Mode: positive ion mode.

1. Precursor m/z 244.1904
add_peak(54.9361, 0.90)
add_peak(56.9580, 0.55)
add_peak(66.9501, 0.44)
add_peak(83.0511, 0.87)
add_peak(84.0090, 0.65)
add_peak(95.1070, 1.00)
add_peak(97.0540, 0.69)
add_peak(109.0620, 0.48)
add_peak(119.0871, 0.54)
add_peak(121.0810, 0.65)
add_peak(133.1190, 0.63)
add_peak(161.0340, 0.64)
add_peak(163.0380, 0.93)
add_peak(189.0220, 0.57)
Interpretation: Ion formula probably C13H26NO3+. A better scan would help confirm this. Much of the strong signal is not assigned to this ion. RT = 1046 s

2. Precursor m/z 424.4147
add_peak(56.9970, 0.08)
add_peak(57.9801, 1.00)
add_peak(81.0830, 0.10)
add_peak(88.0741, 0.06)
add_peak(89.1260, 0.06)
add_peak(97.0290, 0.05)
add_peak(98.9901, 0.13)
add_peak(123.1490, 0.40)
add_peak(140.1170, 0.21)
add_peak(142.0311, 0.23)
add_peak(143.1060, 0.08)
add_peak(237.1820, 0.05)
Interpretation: Ion formula probably C27H54NO2+. A better scan would help confirm this. Much of the strong signal is not assigned to this ion. RT = 1046 s

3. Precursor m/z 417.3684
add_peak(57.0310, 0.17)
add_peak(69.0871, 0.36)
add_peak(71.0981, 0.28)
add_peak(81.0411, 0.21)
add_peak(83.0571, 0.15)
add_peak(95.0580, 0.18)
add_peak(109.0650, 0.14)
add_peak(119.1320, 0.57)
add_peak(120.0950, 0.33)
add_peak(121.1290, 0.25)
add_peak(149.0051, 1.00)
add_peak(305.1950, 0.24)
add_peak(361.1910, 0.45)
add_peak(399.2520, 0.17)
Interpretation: Unassigned. RT = 1046 s

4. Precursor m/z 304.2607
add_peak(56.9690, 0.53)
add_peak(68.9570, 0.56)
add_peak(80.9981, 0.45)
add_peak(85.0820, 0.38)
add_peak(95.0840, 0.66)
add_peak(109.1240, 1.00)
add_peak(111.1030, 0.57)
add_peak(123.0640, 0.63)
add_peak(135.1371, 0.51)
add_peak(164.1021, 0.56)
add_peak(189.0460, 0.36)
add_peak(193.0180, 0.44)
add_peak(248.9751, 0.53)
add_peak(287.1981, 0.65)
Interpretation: Ion formula probably C18H35NNaO+. This ion alone may not settle the call. Much of the strong signal is not assigned to this ion. RT = 1046 s

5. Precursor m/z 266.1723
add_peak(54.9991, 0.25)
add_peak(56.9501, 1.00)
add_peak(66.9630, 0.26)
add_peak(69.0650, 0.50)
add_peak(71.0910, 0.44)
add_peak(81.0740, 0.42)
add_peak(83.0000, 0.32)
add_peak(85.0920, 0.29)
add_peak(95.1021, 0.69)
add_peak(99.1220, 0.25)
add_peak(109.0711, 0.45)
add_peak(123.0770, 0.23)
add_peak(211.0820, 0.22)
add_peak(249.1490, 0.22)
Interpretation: Ion formula probably C13H25NNaO3+. This ion alone may not settle the call. Much of the strong signal is not assigned to this ion. RT = 1047 s

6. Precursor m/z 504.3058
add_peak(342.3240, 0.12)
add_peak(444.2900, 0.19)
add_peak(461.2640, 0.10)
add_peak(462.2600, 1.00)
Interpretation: Ion formula probably C23H48NNaO7P+. RT = 1047 s

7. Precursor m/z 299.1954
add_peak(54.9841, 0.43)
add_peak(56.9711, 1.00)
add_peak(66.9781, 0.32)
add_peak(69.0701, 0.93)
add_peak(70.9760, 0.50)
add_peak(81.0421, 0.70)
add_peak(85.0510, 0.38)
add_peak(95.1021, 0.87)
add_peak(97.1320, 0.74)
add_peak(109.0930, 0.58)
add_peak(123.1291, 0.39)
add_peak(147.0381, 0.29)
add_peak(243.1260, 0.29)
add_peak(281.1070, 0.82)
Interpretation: No annotation. RT = 1047 s

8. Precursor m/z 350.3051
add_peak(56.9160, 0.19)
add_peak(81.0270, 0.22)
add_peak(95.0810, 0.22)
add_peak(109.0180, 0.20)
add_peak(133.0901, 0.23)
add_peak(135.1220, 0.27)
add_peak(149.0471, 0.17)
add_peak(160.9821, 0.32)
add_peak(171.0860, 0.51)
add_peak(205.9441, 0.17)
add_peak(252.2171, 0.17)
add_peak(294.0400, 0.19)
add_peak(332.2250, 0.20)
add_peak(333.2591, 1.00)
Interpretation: Ion formula probably C22H40NO2+. RT = 1047 s

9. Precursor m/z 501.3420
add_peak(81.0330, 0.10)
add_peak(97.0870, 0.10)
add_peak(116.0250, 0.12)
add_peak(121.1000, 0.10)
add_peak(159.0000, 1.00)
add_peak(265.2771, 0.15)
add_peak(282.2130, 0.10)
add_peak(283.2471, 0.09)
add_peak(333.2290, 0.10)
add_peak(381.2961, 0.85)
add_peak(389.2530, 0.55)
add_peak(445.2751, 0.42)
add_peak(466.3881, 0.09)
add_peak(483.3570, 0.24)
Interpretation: Unknown. RT = 1048 s

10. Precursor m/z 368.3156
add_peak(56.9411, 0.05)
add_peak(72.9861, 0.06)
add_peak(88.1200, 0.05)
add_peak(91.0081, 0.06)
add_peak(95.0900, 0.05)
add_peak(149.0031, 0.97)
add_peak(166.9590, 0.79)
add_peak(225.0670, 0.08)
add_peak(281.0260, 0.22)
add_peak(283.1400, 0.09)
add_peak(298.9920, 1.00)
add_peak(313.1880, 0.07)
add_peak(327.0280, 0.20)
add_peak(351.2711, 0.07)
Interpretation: The ion is C22H42NO3+. A better scan would help confirm this. Much of the strong signal is not assigned to this ion. RT = 1048 s

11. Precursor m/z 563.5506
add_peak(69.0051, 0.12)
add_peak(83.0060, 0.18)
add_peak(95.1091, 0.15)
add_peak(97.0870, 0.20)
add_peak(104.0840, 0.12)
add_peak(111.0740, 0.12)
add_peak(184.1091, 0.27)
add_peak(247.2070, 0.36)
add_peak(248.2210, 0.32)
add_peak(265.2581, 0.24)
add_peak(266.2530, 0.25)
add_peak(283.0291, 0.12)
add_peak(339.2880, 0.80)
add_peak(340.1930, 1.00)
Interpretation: The ion is C36H71N2O2+. A better scan would help confirm this. Much of the strong signal is not assigned to this ion. RT = 1048 s

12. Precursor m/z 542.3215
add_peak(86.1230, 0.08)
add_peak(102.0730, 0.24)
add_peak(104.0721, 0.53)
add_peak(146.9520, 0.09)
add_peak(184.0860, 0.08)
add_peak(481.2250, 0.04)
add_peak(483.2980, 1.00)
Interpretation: Ion formula probably C26H50NNaO7P+. This ion alone may not settle the call. Much of the strong signal is not assigned to this ion. RT = 1048 s

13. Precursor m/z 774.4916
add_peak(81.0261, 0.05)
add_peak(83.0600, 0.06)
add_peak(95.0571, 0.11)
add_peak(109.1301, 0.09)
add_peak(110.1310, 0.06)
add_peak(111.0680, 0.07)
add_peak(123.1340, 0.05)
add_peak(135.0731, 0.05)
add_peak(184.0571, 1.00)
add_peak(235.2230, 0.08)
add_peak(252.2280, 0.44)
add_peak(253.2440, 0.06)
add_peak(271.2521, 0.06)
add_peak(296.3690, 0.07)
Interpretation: Ion formula probably C40H73NO11P+. A better scan would help confirm this. RT = 1049 s

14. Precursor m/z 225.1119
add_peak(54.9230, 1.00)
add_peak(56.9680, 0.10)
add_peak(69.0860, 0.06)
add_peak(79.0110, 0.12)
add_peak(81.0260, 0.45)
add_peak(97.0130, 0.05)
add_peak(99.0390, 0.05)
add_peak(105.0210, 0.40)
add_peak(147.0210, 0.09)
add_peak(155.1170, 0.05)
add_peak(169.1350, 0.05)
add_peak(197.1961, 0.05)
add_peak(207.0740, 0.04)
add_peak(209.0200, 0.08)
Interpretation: The ion is C12H17O4+. A better scan would help confirm this. RT = 1049 s

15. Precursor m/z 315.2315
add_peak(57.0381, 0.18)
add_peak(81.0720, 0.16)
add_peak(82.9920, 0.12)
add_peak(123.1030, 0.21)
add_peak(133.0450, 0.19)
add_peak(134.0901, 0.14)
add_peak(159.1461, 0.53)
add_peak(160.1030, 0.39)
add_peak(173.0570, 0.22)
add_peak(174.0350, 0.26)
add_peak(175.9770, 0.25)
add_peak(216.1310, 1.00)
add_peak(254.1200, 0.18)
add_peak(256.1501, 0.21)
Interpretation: Ion formula probably C21H31O2+. This spectrum alone may not be enough to confirm it. Much of the strong signal is not assigned to this ion. RT = 1050 s

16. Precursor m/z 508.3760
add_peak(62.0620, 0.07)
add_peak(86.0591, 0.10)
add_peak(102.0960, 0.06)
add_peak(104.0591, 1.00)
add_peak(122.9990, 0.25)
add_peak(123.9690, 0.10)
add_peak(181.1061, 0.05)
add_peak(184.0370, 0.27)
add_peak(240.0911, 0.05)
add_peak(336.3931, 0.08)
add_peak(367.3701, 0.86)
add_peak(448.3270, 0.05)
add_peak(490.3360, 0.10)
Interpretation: Ion formula probably C26H55NO6P+. RT = 1050 s

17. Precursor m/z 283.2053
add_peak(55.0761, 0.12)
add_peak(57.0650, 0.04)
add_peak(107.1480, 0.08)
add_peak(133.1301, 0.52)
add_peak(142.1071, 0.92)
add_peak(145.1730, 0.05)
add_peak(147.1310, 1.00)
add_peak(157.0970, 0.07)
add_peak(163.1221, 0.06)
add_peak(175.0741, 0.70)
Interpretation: Possibly a dimer of the ion at 142.1071. RT = 1051 s

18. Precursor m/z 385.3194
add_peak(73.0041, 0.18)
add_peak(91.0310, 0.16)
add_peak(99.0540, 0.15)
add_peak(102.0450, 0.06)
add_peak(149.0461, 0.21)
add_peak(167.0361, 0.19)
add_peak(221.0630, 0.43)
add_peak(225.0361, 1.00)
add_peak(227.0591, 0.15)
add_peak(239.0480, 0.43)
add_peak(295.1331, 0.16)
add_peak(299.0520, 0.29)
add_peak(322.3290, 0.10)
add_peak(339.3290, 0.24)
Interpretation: Likely siloxane background ion. A better scan would help confirm this. RT = 1051 s

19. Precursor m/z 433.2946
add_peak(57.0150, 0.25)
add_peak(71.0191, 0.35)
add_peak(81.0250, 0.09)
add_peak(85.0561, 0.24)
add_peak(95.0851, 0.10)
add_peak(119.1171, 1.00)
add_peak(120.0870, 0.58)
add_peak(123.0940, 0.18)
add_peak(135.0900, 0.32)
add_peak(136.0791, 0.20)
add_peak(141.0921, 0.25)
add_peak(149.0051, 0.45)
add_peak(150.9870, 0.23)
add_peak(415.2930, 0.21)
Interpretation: Not annotated. RT = 1051 s

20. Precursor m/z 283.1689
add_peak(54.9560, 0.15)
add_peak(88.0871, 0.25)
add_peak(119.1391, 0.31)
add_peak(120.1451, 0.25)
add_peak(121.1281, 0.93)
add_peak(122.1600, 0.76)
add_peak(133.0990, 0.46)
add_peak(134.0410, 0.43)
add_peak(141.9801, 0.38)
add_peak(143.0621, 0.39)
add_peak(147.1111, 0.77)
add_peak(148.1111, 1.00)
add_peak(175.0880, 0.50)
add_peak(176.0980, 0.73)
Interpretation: The ion is C19H23O2+. A better scan would help confirm this. Much of the strong signal is not assigned to this ion. RT = 1052 s

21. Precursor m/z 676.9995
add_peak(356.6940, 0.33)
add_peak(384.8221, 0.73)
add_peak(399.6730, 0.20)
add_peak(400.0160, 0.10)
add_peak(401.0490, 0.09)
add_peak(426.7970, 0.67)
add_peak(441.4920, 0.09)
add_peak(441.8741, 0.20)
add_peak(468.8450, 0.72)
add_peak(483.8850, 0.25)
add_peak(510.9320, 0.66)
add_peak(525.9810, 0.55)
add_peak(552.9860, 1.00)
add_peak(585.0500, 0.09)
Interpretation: Likely inorganic or metal-containing ion. RT = 1052 s

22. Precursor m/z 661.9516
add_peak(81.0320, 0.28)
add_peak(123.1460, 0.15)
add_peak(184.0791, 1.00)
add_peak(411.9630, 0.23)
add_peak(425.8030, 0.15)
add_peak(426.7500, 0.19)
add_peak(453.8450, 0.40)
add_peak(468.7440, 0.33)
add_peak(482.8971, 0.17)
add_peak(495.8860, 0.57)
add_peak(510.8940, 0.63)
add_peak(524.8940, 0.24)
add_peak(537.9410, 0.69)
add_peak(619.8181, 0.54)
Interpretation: Likely inorganic or metal-containing ion. RT = 1053 s

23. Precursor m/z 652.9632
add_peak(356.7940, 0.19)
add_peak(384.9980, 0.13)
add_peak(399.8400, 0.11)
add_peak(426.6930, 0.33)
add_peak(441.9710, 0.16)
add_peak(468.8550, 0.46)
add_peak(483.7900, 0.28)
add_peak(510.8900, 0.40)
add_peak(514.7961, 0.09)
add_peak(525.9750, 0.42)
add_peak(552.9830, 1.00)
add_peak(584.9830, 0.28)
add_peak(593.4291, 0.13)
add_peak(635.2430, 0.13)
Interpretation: Likely inorganic or metal-containing ion. RT = 1053 s

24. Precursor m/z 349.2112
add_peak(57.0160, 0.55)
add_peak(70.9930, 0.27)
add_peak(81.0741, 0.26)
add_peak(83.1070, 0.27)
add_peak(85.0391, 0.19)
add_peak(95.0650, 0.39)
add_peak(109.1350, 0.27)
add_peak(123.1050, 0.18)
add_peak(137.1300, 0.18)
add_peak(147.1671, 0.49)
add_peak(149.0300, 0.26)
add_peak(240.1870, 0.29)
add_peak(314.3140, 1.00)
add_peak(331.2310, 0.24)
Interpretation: Unknown. RT = 1053 s

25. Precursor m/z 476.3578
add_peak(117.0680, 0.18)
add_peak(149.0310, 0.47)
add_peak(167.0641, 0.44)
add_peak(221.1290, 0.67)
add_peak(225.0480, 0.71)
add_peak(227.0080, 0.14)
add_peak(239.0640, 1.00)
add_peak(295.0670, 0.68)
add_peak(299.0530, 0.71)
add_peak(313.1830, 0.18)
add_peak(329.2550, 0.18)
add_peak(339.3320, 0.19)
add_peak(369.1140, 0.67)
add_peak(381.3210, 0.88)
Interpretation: Likely siloxane background ion. A better scan would help confirm this. RT = 1053 s

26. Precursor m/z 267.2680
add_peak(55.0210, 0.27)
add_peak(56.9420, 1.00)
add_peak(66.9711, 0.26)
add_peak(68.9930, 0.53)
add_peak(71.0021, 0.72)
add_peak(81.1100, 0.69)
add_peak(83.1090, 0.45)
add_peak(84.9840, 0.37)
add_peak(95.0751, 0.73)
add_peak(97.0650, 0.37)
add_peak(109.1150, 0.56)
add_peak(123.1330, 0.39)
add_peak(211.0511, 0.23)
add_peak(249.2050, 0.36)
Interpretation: Not annotated. RT = 1054 s

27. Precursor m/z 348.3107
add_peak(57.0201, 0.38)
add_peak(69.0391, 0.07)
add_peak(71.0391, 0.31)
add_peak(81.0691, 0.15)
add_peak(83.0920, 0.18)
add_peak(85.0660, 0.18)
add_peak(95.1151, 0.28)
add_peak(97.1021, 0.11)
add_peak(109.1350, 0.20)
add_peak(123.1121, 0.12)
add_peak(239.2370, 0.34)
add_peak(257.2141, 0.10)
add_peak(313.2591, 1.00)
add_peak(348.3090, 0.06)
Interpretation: Ion formula probably C19H42NO4+. RT = 1054 s

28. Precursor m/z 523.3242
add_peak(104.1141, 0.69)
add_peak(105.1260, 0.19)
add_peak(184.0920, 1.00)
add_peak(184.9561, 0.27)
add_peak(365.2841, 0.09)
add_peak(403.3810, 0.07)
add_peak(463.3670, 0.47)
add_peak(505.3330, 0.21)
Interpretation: The ion is C27H48NaO8+. A better scan would help confirm this. Much of the strong signal is not assigned to this ion. RT = 1054 s

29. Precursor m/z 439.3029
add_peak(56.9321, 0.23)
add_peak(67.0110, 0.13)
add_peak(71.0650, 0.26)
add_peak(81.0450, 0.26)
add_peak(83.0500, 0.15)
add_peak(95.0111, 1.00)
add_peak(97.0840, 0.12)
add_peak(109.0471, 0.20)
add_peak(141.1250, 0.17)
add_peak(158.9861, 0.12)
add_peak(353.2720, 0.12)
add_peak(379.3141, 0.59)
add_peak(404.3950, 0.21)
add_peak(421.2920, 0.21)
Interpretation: Losses from the precursor: H2O to 421.2920. RT = 1055 s

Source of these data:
Organism: Homo sapiens
Instrument: Orbitrap Eclipse
Method: MS/MS in quadrupole linear ion trap
Material: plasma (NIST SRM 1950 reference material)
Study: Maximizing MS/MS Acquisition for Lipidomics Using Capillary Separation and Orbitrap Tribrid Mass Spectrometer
Keywords: lipidomics, nanoLC, tribrid instrument
